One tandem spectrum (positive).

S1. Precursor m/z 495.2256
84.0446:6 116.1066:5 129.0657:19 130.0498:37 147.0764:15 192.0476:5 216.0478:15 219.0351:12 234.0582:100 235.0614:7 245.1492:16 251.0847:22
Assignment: Low-mass fragments fit 147.0764 C5H11N2O3+, 130.0498 C5H8NO3+, 129.0657 C5H9N2O2+, 84.0446 C4H6NO+. tR 2.3 min.

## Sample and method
Source: Homo sapiens
Instrument: Q Exactive
Preparation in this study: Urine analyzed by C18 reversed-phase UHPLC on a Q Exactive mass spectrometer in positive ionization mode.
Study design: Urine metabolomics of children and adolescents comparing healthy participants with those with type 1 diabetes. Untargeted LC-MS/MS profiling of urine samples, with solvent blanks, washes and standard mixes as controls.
Clinical group: healthy
Method: C18 RP-UHPLC positive mode, Q Exactive
Material: urine
Project: SEED Grants - - Urine
